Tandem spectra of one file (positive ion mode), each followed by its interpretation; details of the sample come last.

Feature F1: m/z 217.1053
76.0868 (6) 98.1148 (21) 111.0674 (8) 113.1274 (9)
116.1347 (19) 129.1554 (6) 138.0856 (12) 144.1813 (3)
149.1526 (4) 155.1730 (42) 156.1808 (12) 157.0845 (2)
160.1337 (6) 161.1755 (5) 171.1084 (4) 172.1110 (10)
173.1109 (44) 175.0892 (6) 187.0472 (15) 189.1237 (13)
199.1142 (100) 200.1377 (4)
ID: By mass alone: 76.0868 C2H10N3+. RT 4.4 min.

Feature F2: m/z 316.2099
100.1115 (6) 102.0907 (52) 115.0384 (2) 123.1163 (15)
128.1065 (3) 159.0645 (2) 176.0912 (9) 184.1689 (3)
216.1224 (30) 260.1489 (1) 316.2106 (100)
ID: [M+H]+ of C16H29NO5; a weak lead is COC(=O)CCC(=O)OCCN1C(C)(C)CC(O)CC1(C)C or something close to it. (p = 0.52). RT 4.6 min.
Assigned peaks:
316.2106 = C16H30NO5+ (precursor)
216.1224 = C10H18NO4+
184.1689 = C11H22NO+
176.0912 = C7H14NO4+
128.1065 = C7H14NO+
123.1163 = C9H15+
115.0384 = C5H7O3+
102.0907 = C5H12NO+
100.1115 = C6H14N+
Possible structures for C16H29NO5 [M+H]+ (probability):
COC(=O)CCC(=O)OCCN1C(C)(C)CC(O)CC1(C)C 0.44
C=C(CC(=O)OC)OOCCN1C(C)(C)CC(O)CC1(C)C 0.07
COC(=O)CCC(=O)OCCN1C(C)(C)CCC(O)C1(C)C 0.05
other 0.44

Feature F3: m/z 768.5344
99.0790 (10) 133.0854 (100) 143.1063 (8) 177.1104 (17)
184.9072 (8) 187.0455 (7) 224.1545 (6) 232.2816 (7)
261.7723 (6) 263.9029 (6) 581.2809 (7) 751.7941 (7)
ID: By mass alone: 143.1063 C8H15O2+, 133.0854 C6H13O3+. Often a marker: 133.0854 (polyethylene glycol unit); isomers are possible. RT 4.7 min.

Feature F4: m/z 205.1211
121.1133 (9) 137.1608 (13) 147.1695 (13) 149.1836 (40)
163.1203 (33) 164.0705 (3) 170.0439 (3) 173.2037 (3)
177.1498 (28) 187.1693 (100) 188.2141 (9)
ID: Tentative composition C13H17O2+. This scan alone may not settle the call. Some main peaks are unassigned, so the spectrum may be mixed. RT 4.8 min.

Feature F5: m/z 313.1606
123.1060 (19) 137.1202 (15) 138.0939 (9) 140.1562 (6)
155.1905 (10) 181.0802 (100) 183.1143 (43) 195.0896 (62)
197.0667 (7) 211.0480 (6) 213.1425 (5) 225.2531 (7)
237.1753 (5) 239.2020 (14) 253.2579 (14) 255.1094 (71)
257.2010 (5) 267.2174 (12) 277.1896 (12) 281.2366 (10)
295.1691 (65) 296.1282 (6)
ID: Tentative composition C14H26NaO6+. This scan alone may not settle the call. Some main peaks are unassigned, so the spectrum may be mixed. RT 4.9 min.

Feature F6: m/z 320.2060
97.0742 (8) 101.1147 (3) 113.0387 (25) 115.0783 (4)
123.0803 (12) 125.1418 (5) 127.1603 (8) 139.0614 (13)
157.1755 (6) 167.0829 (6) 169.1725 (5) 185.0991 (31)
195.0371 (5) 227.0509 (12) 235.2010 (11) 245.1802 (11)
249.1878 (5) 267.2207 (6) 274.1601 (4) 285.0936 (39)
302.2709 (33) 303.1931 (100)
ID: By mass alone: 123.0803 C8H11O+, 113.0387 C9H5+. RT 4.9 min.

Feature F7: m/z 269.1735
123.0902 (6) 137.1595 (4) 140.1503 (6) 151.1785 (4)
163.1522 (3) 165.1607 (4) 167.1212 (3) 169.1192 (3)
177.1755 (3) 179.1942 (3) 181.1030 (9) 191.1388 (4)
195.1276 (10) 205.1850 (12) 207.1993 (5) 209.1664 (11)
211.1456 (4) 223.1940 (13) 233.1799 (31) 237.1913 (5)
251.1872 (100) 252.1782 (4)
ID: Ion formula C15H25O4+; adduct and structure open. This scan alone may not settle the call. Some main peaks are unassigned, so the spectrum may be mixed. RT 5.1 min.

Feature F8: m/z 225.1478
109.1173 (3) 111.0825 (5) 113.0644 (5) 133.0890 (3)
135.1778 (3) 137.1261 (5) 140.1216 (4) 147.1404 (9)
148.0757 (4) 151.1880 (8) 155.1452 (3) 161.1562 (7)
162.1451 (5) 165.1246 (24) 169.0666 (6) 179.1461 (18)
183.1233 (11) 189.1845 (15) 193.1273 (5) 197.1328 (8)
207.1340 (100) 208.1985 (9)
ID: Tentative composition C13H21O3+. This scan alone may not settle the call. RT 5.5 min.

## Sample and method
Species: Homo sapiens
Acquired on: LTQ Orbitrap Velos
Treatment: mock infection
Extract: MPLEx chloroform phase (lipids)
Time: 48 h
Method: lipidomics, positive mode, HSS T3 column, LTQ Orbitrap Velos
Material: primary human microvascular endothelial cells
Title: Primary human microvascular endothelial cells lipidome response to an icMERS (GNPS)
Keywords: omics, lipidomics, MERS-CoV
MassIVE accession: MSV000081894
